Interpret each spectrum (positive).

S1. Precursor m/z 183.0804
57.070 (3), 67.054 (3), 81.070 (7), 95.049 (4, C6H7O+), 95.086 (13), 98.984 (10), 105.034 (100, C7H5O+), 107.086 (2), 109.101 (9), 113.096 (3), 113.964 (6), 119.086 (3), 121.101 (4), 123.081 (8), 123.117 (12), 127.016 (6), 131.974 (8), 137.096 (7), 137.133 (8), 147.080 (2), 147.117 (7), 155.047 (3), 155.107 (3), 159.969 (5), 165.091 (8), 165.127 (8), 165.164 (3), 183.081 (52, precursor)
-> Tentatively Benzophenone, O=C(c1ccccc1)c1ccccc1 or a related isomer (C13H10O, [M+H]+). Confidence 0.50. Retention time: 913 s.
Possible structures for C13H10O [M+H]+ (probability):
- Benzophenone, O=C(c1ccccc1)c1ccccc1, p=0.36
- other, p=0.64

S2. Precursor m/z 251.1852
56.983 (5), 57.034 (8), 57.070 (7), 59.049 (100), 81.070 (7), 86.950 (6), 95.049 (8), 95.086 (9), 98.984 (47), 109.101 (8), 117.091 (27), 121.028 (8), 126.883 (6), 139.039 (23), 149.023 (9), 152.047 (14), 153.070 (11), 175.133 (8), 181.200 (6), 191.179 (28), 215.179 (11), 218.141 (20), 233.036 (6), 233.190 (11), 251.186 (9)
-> Tentatively Tetrapropylene glycol, CC(O)COC(C)COC(C)COC(C)CO or a related isomer (C12H26O5, [M+H]+). Retention time: 913 s.

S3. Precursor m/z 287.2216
56.045 (4), 62.950 (5), 63.965 (4), 69.070 (41, C5H9+), 109.070 (4), 111.117 (100, C8H15+), 115.145 (5), 120.057 (4), 199.169 (9, C12H23O2+), 213.055 (26), 216.768 (5), 241.086 (8), 269.081 (81), 275.118 (5)
-> [M+H]+ of C16H30O4, probably 2,2,4-Trimethyl-1,3-pentadienol diisobutyrate, CC(C)C(=O)OCC(C)(C)C(OC(=O)C(C)C)C(C)C. Confidence 0.71. Retention time: 914 s.
Possible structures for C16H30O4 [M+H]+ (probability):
- 2,2,4-Trimethyl-1,3-pentadienol diisobutyrate, CC(C)C(=O)OCC(C)(C)C(OC(=O)C(C)C)C(C)C, p=0.71
- 2,4,4-trimethylpentane-1,3-diyl bis(2-methylpropanoate), CC(C)C(=O)OCC(C)C(OC(=O)C(C)C)C(C)(C)C, p=0.03
- other, p=0.26

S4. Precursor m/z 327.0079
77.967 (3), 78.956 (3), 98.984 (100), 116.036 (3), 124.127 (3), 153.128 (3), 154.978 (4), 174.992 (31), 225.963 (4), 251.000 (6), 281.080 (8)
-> Tentative composition C9H19Cl3O4P+. Confidence 0.80. Retention time: 914 s.
Possible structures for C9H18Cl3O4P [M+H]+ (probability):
- Tris(2-chloropropyl) phosphate, CC(Cl)COP(=O)(OCC(C)Cl)OCC(C)Cl, p=0.19
- Tris(1-chloro-2-propyl)phosphate, CC(CCl)OP(=O)(OC(C)CCl)OC(C)CCl, p=0.17
- bis(1-chloropropan-2-yl) 2-chloropropyl phosphate, CC(Cl)COP(=O)(OC(C)CCl)OC(C)CCl, p=0.06
- 1-chloropropan-2-yl bis(2-chloropropyl) phosphate, CC(Cl)COP(=O)(OCC(C)Cl)OC(C)CCl, p=0.04
- Tris(3-chloropropyl) phosphate, O=P(OCCCCl)(OCCCCl)OCCCCl, p=0.04
- other, p=0.50

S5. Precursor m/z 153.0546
65.039 (9, C5H5+), 67.054 (6, C5H7+), 69.070 (9, C5H9+), 79.054 (6, C6H7+), 81.070 (7, C6H9+), 83.049 (6, C5H7O+), 83.086 (4), 93.034 (13, C6H5O+), 93.070 (25), 95.049 (7, C6H7O+), 95.086 (17), 97.008 (7), 97.028 (10, C5H5O2+), 97.065 (22, C6H9O+), 107.086 (35), 109.065 (5, C7H9O+), 109.101 (33), 110.036 (5), 111.044 (100, C6H7O2+), 111.080 (16), 121.028 (21, C7H5O2+), 125.003 (9), 125.060 (93, C7H9O2+), 125.096 (14), 135.044 (4, C8H7O2+), 135.080 (17), 135.117 (39), 153.055 (78, precursor)
-> Likely formula C8H8O3 ([M+H]+, ion C8H9O3+). Confidence 0.75. Retention time: 917 s.

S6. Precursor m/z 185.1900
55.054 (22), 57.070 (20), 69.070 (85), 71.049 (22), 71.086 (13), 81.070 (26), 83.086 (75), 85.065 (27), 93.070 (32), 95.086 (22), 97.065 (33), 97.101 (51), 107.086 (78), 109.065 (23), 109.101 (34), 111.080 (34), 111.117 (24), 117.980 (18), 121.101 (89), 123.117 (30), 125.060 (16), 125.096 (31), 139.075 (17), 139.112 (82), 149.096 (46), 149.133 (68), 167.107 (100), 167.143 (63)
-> Likely formula C12H24O ([M+H]+, ion C12H25O+). Some main peaks are unassigned, so the spectrum may be mixed. Retention time: 917 s.

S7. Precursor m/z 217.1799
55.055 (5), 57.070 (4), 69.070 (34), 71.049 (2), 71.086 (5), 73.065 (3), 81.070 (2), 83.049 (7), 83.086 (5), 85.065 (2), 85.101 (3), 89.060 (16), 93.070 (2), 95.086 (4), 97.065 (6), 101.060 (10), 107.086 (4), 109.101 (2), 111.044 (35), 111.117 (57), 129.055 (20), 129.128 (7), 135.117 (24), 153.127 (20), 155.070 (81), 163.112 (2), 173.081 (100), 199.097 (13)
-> Likely formula C12H24O3 ([M+H]+, ion C12H25O3+). Retention time: 918 s.

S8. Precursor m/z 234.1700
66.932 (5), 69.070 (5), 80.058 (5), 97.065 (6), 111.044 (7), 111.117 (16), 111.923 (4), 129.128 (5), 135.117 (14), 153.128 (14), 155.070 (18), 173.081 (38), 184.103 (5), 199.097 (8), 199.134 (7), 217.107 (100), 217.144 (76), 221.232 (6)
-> Ion formula C11H24NO4+; adduct and structure open. Another ion of the same compound would help confirm this. Some main peaks are unassigned, so the spectrum may be mixed. Retention time: 918 s.

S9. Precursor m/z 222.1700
55.055 (12, C4H7+), 57.070 (7, C4H9+), 59.047 (2), 69.033 (2), 69.070 (3), 83.086 (20, C6H11+), 86.060 (4, C4H8NO+), 87.044 (100, C4H7O2+), 97.101 (32, C7H13+), 100.076 (3), 100.112 (6, C6H14N+), 107.085 (6, C8H11+), 123.080 (3), 125.096 (24, C8H13O+), 138.099 (3), 142.123 (14, C8H16NO+), 151.045 (2), 162.099 (3), 166.095 (6), 176.152 (5), 194.162 (8), 205.143 (3), 219.174 (5)
-> Tentative composition C10H24NO4+. Confidence 0.85. Retention time: 919 s.

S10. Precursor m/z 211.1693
69.070 (14, C5H9+), 81.070 (22, C6H9+), 83.086 (17, C6H11+), 91.054 (19, C7H7+), 95.086 (41, C7H11+), 105.034 (100), 107.086 (8, C8H11+), 109.065 (10, C7H9O+), 109.101 (31, C8H13+), 111.080 (9, C7H11O+), 123.080 (18, C8H11O+), 123.117 (28, C9H15+), 127.075 (20, C7H11O2+), 133.101 (19, C10H13+), 135.117 (21, C10H15+), 137.096 (15, C9H13O+), 137.133 (11, C10H17+), 141.091 (21, C8H13O2+), 147.117 (12, C11H15+), 149.060 (13), 151.112 (12, C10H15O+), 165.091 (25), 165.128 (10, C11H17O+), 165.164 (16, C12H21+), 175.148 (28, C13H19+), 193.122 (19), 193.159 (22, C13H21O+), 211.169 (99, precursor)
-> Likely formula C13H22O2 ([M+H]+, ion C13H23O2+). Confidence 0.86. Retention time: 920 s.

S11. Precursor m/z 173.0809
57.070 (12, C4H9+), 67.054 (59, C5H7+), 71.049 (24, C4H7O+), 81.070 (18, C6H9+), 83.085 (12, C6H11+), 85.065 (18, C5H9O+), 89.060 (14, C4H9O2+), 95.049 (22, C6H7O+), 95.086 (93, C7H11+), 97.065 (11, C6H9O+), 99.044 (12, C5H7O2+), 109.101 (100), 111.044 (14, C6H7O2+), 113.060 (40, C6H9O2+), 113.096 (12), 117.091 (27, C6H13O2+), 119.951 (14), 127.075 (13, C7H11O2+), 127.112 (19), 129.055 (14, C6H9O3+), 137.096 (26), 144.983 (15), 149.962 (39), 150.014 (13), 155.070 (31, C8H11O3+), 155.107 (37), 167.972 (46), 173.080 (77, precursor)
-> Ion formula C8H13O4+; adduct and structure open. Confidence 0.99. Retention time: 920 s.

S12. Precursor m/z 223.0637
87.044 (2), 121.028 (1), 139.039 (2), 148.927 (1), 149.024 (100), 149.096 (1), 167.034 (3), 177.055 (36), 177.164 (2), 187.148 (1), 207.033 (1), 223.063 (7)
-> Likely calcium adduct ion: CaC10H15O3+. Confidence 0.57. Retention time: 921 s.

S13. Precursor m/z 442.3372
59.049 (90, C3H7O+), 75.897 (7), 117.091 (100, C6H13O2+), 170.006 (8), 175.133 (41, C9H19O3+), 220.864 (12), 221.014 (7), 233.175 (11, C12H25O4+), 425.309 (31)
-> [M+NH4]+ of C21H44O8, probably PPG (7), CC(O)COC(C)COC(C)COC(C)COC(C)COC(C)COC(C)CO. Confidence 0.84. Retention time: 928 s.
Possible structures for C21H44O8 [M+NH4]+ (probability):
- PPG (7), CC(O)COC(C)COC(C)COC(C)COC(C)COC(C)COC(C)CO, p=0.84
- CC(O)COCC(C)OCC(C)OCC(C)OCC(C)OCC(C)OCC(C)O, p=0.03
- other, p=0.13

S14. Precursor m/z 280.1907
57.070 (6, C4H9+), 101.060 (15, C5H9O2+), 107.086 (6, C8H11+), 125.096 (5, C8H13O+), 149.023 (100, C8H5O3+), 150.027 (81), 156.969 (4), 192.139 (38, C12H18NO+), 210.149 (14, C12H20NO2+), 220.131 (5), 220.142 (6), 262.181 (9, C16H24NO2+), 280.191 (10, precursor)
-> Likely formula C16H25NO3 ([M+H]+, ion C16H26NO3+). Confidence 0.80. Retention time: 937 s.

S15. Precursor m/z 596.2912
62.979 (5), 62.993 (4), 111.044 (12, C6H7O2+), 120.059 (4), 129.055 (5, C6H9O3+), 151.973 (5), 155.070 (70, C8H11O3+), 173.081 (100, C8H13O4+), 191.947 (6), 193.966 (5), 215.763 (5), 217.107 (88, C10H17O5+), 219.010 (12), 235.117 (6, C10H19O6+), 264.858 (5), 345.154 (15, C16H25O8+), 389.180 (19, C18H29O9+), 433.206 (47, C20H33O10+), 561.252 (11)
-> Likely formula C26H42O14 ([M+NH4]+, ion C26H46NO14+). Confidence 0.89. Retention time: 939 s.
Possible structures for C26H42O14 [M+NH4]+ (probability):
- O=C(O)CCCCC(=O)OCCOCCOC(=O)CCCCC(=O)OCCOCCOC(=O)CCCCC(=O)O (in silico), p=0.19
- other, p=0.81

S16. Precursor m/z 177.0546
57.070 (1), 59.049 (3), 81.070 (2), 87.044 (1), 93.070 (1), 95.086 (3), 101.060 (11), 107.086 (2), 115.075 (3), 117.055 (3), 117.070 (4), 119.085 (1), 121.065 (2), 121.101 (3), 128.951 (2), 131.086 (7), 135.080 (2), 135.117 (1), 135.946 (1), 146.961 (4), 149.023 (100, C8H5O3+), 153.956 (2), 159.081 (12), 159.117 (4), 159.138 (1), 167.034 (2), 177.055 (4, precursor)
-> Tentatively Monoethyl phthalate, CCOC(=O)c1ccccc1C(=O)O or a related isomer (C10H10O4, [M+H-H2O]+). Confidence 0.61. Retention time: 942 s.
Possible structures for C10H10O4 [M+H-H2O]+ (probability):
- Monoethyl phthalate, CCOC(=O)c1ccccc1C(=O)O, p=0.27
- other, p=0.73

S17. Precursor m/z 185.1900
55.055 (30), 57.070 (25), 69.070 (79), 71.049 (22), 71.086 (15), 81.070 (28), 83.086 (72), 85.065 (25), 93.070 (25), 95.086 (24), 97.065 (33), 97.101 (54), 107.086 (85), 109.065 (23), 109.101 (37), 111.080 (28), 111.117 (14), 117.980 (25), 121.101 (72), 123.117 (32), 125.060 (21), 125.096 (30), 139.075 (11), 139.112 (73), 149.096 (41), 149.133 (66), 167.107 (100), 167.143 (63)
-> Likely formula C12H24O ([M+H]+, ion C12H25O+). Some main peaks are unassigned, so the spectrum may be mixed. Retention time: 946 s.

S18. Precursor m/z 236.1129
101.060 (3), 159.065 (100, C7H11O4+), 180.110 (9), 206.249 (3), 218.198 (4)
-> Tentatively triacetin, CC(=O)OCC(COC(C)=O)OC(C)=O or a related isomer (C9H14O6, [M+NH4]+). Confidence 0.64. Retention time: 946 s.
Possible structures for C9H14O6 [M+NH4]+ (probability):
- triacetin, CC(=O)OCC(COC(C)=O)OC(C)=O, p=0.39
- 1,1-diacetyloxypropan-2-yl acetate, CC(=O)OC(C)C(OC(C)=O)OC(C)=O, p=0.08
- other, p=0.53

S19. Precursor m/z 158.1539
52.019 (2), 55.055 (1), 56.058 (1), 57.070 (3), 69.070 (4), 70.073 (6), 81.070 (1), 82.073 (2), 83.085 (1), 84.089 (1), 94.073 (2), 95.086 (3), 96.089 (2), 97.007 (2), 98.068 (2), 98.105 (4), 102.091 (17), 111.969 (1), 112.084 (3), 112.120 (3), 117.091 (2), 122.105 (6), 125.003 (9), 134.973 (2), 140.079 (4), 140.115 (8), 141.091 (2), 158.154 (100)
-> Likely formula C9H19NO ([M+H]+, ion C9H20NO+). Retention time: 946 s.

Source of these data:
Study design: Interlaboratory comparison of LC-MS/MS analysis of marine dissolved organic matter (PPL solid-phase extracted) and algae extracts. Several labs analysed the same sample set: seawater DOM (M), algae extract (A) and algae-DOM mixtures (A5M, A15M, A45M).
Method: laboratory 24
Run type: blank
Project: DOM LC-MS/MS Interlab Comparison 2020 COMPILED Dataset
